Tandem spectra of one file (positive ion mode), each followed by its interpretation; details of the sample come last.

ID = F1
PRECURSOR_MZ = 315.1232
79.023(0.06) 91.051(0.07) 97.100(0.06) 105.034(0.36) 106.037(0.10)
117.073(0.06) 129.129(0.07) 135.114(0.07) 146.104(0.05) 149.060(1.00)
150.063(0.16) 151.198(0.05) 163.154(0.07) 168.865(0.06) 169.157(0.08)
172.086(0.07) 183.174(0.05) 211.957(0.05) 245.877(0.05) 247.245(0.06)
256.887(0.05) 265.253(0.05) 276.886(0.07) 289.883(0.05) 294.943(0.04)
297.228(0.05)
C18H19O5+; most likely C18H18O5 as [M+H]+. No structure assigned. Estimated probability 0.89. RT = 7.0 min.
Candidates for C18H18O5 [M+H]+, with the chance of each: Diethylene glycol dibenzoate, O=C(OCCOCCOC(=O)c1ccccc1)c1ccccc1 42%; something else 58%
Peak assignments: 105.034 C7H5O+; 149.060 C9H9O2+

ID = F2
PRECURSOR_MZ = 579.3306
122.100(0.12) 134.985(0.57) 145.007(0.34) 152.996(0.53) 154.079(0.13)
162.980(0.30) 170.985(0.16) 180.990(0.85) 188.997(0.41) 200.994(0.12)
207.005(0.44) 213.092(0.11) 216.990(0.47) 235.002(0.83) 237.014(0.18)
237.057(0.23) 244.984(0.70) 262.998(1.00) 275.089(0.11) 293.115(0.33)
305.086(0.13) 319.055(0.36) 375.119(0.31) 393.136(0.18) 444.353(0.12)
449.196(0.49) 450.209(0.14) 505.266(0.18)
C28H52O10P+; most likely C28H51O10P as [M+H]+. No structure assigned. This scan alone may not settle the call. Estimated probability 0.80. RT = 7.0 min.
Candidates for C28H51O10P [M+H]+, with the chance of each: CCCCOC(=O)CC(C(=O)OCCCC)P(=O)(OCCCC)C(CC(=O)OCCCC)C(=O)OCCCC (in silico) 13%; something else 87%
Peak assignments: 134.985 C3H4O4P+; 152.996 C3H6O5P+; 154.079 C12H10+•; 162.980 C4H4O5P+; 170.985 C6H4O4P+; 180.990 C4H6O6P+; 188.997 C6H6O5P+; 213.092 C14H13O2+; 216.990 C7H6O6P+; 235.002 C7H8O7P+; 237.057 C15H9O3+; 293.115 C12H22O6P+; 449.196 C20H34O9P+

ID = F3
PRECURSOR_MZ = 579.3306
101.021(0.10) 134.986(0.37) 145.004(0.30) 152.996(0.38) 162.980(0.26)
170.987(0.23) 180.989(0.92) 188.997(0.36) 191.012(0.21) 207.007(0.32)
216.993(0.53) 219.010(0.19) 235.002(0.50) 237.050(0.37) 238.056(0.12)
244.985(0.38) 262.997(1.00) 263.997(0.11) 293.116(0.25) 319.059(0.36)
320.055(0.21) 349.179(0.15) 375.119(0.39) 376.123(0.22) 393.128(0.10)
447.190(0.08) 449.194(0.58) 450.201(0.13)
Best ion formula, uncertain: C28H52O10P+. This scan alone may not settle the call. RT = 7.0 min

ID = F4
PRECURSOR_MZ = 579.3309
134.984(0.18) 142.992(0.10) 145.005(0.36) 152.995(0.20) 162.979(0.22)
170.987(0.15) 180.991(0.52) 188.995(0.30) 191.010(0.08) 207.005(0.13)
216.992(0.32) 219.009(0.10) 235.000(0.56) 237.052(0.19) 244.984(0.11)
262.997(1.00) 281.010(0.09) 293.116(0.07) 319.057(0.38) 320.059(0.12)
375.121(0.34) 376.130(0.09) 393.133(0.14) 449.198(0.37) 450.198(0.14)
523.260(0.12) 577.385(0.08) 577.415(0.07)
Best ion formula, uncertain: C28H52O10P+. Estimated probability 0.67. RT = 7.1 min.
Peak assignments: 134.984 C3H4O4P+; 145.005 C5H6O3P+; 152.995 C3H6O5P+; 162.979 C4H4O5P+; 180.991 C4H6O6P+; 188.995 C6H6O5P+; 207.005 C6H8O6P+; 216.992 C7H6O6P+; 262.997 C8H8O8P+; 293.116 C12H22O6P+; 393.133 C16H26O9P+; 449.198 C20H34O9P+

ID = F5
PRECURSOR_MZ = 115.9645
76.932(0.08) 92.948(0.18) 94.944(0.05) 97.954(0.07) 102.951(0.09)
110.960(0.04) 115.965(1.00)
Reads as inorganic or metal-containing ion. Estimated probability 0.80. RT = 7.1 min

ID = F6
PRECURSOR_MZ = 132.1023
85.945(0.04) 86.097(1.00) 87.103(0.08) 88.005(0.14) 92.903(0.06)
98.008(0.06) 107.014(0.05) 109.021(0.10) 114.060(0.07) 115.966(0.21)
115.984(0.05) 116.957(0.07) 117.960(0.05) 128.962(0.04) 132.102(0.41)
[M+H]+ of C6H13NO2; a weak lead is Leucine, CC(C)CC(N)C(=O)O or something close to it. Estimated probability 0.50. RT = 7.1 min.
Candidates for C6H13NO2 [M+H]+, with the chance of each: Leucine, CC(C)CC(N)C(=O)O 50%; Isoleucine, CCC(C)C(N)C(=O)O 7%; something else 43%
Peak assignments: 86.097 C5H12N+; 132.102 precursor

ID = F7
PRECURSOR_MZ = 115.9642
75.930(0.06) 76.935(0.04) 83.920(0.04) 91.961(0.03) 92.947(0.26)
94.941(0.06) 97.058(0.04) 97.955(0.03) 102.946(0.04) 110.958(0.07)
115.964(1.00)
Reads as inorganic or metal-containing ion. Estimated probability 0.80. RT = 7.1 min

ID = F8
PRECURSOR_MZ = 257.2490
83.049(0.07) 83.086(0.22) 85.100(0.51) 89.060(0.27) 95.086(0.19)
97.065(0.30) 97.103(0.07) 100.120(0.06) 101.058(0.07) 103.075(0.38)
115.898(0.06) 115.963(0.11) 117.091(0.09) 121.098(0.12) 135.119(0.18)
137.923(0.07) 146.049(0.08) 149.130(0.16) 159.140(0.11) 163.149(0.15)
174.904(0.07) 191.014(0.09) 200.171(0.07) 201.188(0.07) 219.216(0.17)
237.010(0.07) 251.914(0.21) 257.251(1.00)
Neutral losses: C4H8 to 201.188. Fragments with one fitting formula: 89.060 C4H9O2+, 83.086 C6H11+. Possible markers: 89.060 (polyethylene glycol unit). RT = 7.2 min

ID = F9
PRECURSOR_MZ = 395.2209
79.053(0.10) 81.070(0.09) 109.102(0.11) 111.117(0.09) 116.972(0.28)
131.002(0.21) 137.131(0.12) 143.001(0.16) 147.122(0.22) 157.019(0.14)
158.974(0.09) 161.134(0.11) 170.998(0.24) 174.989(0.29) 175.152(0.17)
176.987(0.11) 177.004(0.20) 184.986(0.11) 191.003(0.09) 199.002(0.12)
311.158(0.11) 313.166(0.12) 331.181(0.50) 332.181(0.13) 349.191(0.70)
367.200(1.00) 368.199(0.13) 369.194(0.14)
Fragments with one fitting formula: 161.134 C12H17+, 111.117 C8H15+, 109.102 C8H13+, 81.070 C6H9+. RT = 7.2 min

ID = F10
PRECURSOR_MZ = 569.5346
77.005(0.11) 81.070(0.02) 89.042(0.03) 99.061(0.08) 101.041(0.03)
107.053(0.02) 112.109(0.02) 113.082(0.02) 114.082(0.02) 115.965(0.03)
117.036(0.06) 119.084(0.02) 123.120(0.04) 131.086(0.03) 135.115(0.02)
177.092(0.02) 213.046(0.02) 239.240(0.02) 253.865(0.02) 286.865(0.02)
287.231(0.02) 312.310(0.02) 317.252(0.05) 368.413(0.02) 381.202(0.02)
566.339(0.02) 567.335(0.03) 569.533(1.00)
Fragments with one fitting formula: 131.086 C10H11+, 81.070 C6H9+. RT = 7.2 min

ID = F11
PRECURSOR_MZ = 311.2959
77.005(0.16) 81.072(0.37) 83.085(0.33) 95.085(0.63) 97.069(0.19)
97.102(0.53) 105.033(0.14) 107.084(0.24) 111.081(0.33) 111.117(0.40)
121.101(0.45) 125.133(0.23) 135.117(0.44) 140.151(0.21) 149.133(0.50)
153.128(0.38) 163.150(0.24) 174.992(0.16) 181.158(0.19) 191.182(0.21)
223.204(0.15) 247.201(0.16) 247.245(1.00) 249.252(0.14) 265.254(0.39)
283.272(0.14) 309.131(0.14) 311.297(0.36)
Ion formula C20H39O2+; adduct and structure open. RT = 7.2 min

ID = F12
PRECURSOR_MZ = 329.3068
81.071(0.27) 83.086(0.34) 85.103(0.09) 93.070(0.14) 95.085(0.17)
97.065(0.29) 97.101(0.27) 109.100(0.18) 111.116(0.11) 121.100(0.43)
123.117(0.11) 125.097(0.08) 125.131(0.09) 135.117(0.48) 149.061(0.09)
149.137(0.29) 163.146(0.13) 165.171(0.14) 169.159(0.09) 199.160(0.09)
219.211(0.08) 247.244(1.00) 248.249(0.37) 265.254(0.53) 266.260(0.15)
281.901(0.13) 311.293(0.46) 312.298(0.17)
C20H41O3+; most likely C20H40O3 as [M+H]+. No structure assigned. This scan alone may not settle the call. Estimated probability 0.72. RT = 7.3 min.
Candidates for C20H40O3 [M+H]+, with the chance of each: methyl 9-methoxyoctadecanoate, CCCCCCCCCC(CCCCCCCC(=O)OC)OC 8%; methyl 8-methoxyoctadecanoate, CCCCCCCCCCC(CCCCCCC(=O)OC)OC 7%; ethyl 12-hydroxyoctadecanoate, CCCCCCC(O)CCCCCCCCCCC(=O)OCC 5%; something else 80%
Peak assignments: 81.071 C6H9+; 83.086 C6H11+; 93.070 C7H9+; 95.085 C7H11+; 97.065 C6H9O+; 123.117 C9H15+; 125.097 C8H13O+; 135.117 C10H15+; 169.159 C11H21O+; 247.244 C18H31+; 265.254 C18H33O+

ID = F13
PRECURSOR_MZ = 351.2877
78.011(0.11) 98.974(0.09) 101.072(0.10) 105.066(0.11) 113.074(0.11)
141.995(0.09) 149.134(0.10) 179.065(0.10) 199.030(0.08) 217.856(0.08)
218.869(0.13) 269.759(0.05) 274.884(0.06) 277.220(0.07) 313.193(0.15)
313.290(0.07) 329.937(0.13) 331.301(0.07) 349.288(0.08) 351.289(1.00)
Ion formula C20H40NaO3+; adduct and structure open. Another ion of the same compound would help confirm this. RT = 7.3 min

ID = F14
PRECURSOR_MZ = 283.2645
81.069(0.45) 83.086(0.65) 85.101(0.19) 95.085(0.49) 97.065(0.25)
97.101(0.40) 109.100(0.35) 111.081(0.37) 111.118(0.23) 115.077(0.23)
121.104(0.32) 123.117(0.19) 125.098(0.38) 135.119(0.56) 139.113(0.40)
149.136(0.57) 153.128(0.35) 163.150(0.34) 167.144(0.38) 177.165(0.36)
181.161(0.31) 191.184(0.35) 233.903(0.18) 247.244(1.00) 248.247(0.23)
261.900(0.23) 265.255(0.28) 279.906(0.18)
Ion formula C18H35O2+; adduct and structure open. This scan alone may not settle the call. RT = 7.3 min

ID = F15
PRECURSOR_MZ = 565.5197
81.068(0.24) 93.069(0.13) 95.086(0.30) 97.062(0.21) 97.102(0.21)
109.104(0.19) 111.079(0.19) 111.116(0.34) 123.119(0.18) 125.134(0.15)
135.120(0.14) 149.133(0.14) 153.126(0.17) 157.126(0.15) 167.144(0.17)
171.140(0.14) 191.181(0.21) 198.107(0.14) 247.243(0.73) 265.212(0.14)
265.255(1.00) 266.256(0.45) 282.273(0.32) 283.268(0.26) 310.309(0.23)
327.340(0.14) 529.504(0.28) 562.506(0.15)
Best ion formula, uncertain: C36H69O4+. RT = 7.3 min

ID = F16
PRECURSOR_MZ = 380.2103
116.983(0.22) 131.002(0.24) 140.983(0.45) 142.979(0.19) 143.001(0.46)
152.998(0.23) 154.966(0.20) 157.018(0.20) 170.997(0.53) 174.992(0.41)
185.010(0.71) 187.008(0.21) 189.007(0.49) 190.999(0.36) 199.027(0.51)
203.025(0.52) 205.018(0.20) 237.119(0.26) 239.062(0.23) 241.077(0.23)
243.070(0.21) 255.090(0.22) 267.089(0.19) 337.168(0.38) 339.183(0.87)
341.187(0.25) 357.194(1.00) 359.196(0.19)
Reads as metal adduct ion. Estimated probability 0.67. RT = 7.3 min

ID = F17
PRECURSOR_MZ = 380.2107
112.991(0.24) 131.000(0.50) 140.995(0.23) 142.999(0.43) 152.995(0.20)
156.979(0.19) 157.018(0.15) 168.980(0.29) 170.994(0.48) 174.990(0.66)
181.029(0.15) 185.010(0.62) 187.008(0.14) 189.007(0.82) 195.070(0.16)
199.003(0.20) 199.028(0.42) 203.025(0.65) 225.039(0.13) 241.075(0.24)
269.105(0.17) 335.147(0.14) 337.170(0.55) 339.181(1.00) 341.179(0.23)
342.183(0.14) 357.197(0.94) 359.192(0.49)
Reads as metal adduct ion. Estimated probability 0.67. RT = 7.4 min

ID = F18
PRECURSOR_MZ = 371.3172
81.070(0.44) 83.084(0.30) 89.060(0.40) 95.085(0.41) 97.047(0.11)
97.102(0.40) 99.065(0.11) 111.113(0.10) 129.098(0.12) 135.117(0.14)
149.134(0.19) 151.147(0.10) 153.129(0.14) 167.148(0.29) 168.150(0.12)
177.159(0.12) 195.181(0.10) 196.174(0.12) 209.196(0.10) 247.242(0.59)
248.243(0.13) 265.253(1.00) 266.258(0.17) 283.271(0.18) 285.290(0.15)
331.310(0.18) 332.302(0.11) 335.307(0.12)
Ion formula C22H43O4+; adduct and structure open. RT = 7.5 min

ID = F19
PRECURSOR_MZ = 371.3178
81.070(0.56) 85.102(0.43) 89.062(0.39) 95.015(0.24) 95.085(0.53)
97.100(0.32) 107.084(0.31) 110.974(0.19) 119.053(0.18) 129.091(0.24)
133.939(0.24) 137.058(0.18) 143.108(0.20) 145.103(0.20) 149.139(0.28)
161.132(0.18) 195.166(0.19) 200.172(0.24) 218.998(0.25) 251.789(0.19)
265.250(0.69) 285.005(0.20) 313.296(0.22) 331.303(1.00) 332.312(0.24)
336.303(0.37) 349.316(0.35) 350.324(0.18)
Best ion formula, uncertain: C22H43O4+. Much of the strong signal is not assigned to this ion. RT = 7.5 min

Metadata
Sample origin: Homo sapiens
MS platform: maXis
Treatment: antibiotic use: Never
Cesarean delivery: No
Extract: 90% ethanol
Clinical group: rotavirus vaccine non-responder
Material: stool
Study: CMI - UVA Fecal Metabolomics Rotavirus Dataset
